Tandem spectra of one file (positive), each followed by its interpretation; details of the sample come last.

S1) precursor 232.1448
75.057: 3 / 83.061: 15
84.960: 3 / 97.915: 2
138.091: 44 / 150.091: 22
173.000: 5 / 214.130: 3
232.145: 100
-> Fragment formulas: 150.091 C9H12NO+, 138.091 C8H12NO+, 83.061 C4H7N2+. C13H18N3O+; most likely C13H17N3O as [M+H]+. No structure assigned. Estimated probability 0.71. Eluted at 0.5 min.

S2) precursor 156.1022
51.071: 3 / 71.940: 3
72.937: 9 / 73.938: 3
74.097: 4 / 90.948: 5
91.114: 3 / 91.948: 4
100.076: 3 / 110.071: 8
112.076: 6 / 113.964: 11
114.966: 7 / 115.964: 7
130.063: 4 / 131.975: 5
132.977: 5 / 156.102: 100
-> Ion formula C8H14NO2+; adduct and structure open. A better scan would help confirm this. Eluted at 0.7 min.

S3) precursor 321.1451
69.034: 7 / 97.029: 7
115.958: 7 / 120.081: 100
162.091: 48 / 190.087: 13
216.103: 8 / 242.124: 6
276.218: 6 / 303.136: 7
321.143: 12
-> Main product ions: 162.091 C10H12NO+, 120.081 C8H10N+. Tentative composition C16H21N2O5+. Likely class: Carboxylic acids and derivatives. Estimated probability 0.81. Eluted at 2.4 min.

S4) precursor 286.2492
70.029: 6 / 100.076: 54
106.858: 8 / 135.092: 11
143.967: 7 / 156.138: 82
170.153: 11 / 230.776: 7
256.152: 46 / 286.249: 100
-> C15H32N3O2+; most likely C15H31N3O2 as [M+H]+. No structure assigned. Estimated probability 0.87. Eluted at 2.5 min.
Candidates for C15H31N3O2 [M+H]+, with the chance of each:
CCCCCC(=O)NCCCCNCCCNC(C)=O (in silico), p=0.09
CC(=O)NCCCCNCCCNC(=O)C(C)C(C)C (in silico), p=0.04
CCCCCC(=O)NCCCNCCCCNC(C)=O (in silico), p=0.04
CC(=O)NCCCNCCCCNC(=O)C(C)C(C)C (in silico), p=0.03
not listed, p=0.80

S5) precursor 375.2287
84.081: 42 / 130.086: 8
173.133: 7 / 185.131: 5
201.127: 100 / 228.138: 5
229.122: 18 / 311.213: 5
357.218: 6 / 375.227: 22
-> Fragment formulas: 229.122 C15H17O2+, 201.127 C14H17O+, 84.081 C5H10N+. Tentative composition C21H31N2O4+. Estimated probability 0.76. Eluted at 3.0 min.

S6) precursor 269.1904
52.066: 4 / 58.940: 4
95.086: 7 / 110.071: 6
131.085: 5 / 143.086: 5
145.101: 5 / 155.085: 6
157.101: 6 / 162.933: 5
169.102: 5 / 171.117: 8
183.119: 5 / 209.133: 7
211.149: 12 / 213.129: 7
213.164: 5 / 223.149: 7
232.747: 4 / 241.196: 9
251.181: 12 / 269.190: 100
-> Losses from the precursor: H2O to 251.181, CO to 241.196, C2H6O to 223.149, C4H8 to 213.129. Assigned ions: 241.196 C18H25+, 211.149 C16H19+, 171.117 C13H15+. Ion formula C19H25O+; adduct and structure open. Estimated probability 1.00. Eluted at 3.1 min.

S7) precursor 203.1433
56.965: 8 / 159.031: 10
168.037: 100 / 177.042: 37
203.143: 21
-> Tentative composition C14H19O+. Much of the strong signal is not assigned to this ion. Eluted at 3.2 min.

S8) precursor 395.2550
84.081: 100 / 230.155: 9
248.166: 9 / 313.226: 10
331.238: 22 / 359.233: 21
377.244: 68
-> Losses from the precursor: H2O to 377.244, 2 H2O to 359.233, CH2O2 + H2O to 331.238. Tentative composition C21H35N2O5+. Estimated probability 0.62. Eluted at 3.3 min.

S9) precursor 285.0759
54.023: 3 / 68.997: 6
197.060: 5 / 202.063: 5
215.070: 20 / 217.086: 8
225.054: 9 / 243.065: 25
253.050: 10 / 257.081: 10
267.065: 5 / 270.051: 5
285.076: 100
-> Losses from the precursor: CO to 257.081, CH4O to 253.050, C2H2O to 243.065, C2H4O2 to 225.054. C16H13O5+; most likely C16H12O5 as [M+H]+. No structure assigned. Estimated probability 0.88. Eluted at 3.3 min.

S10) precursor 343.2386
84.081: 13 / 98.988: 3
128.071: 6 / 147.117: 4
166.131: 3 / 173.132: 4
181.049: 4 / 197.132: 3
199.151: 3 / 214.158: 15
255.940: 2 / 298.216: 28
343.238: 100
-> Losses from the precursor: CH3NO to 298.216. Ranked ion formulas (unconfirmed): C21H31N2O2+, score 0.66. If right, neutral C21H30N2O2, [M+H]+. Assuming C21H31N2O2+: fragment formulas: 298.216 C20H28NO+, 214.158 C15H20N+, 128.071 C6H10NO2+, 84.081 C5H10N+. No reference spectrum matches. Eluted at 3.4 min.

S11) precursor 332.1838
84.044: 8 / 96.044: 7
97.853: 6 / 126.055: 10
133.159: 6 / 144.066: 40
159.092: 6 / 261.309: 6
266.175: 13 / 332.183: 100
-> Tentative composition C17H27NNaO4+. Estimated probability 0.62. Eluted at 3.6 min.

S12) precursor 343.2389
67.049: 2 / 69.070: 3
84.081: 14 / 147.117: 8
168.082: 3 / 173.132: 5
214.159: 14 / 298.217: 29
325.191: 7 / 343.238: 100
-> Losses from the precursor: CH3NO to 298.217. By mass alone: 173.132 C13H17+, 147.117 C11H15+, 84.081 C5H10N+. Ranked ion formulas (unconfirmed): C21H31N2O2+, score 0.38. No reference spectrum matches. Eluted at 4.5 min.

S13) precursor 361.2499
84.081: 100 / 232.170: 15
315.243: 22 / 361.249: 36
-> Losses from the precursor: CH2O2 to 315.243. Ranked ion formulas (unconfirmed): C21H33N2O3+, score 0.62. If right, neutral C21H32N2O3, [M+H]+. Assuming C21H33N2O3+: fragments: 315.243 C20H31N2O+, 232.170 C15H22NO+, 84.081 C5H10N+. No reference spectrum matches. Eluted at 4.5 min.

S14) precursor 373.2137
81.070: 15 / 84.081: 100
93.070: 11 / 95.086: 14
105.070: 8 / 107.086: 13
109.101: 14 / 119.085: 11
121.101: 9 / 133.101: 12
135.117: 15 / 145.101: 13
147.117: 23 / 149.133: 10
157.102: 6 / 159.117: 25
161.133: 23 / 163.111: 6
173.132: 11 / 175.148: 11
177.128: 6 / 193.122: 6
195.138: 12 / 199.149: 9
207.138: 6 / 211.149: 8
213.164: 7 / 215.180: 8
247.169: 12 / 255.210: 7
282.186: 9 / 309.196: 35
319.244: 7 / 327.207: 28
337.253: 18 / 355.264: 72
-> By mass alone: 161.133 C12H17+, 159.117 C12H15+, 84.081 C5H10N+. No formula scored well. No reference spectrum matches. Eluted at 4.6 min.

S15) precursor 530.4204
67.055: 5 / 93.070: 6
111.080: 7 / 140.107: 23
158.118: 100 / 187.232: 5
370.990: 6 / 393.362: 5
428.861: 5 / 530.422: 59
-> Main product ions: 158.118 C8H16NO2+, 140.107 C8H14NO+, 111.080 C7H11O+. Tentative composition C33H56NO4+. Likely class: Steroids and steroid derivatives. Estimated probability 0.75. Eluted at 4.9 min.

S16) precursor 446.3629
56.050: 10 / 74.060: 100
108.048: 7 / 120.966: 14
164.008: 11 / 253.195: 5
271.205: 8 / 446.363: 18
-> Ion formula C28H48NO3+; adduct and structure open. Likely class: Steroids and steroid derivatives. A better scan would help confirm this. Estimated probability 0.96. Eluted at 5.0 min.

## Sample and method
Source given for the study: environmental samples
MS platform: Q Exactive
Method: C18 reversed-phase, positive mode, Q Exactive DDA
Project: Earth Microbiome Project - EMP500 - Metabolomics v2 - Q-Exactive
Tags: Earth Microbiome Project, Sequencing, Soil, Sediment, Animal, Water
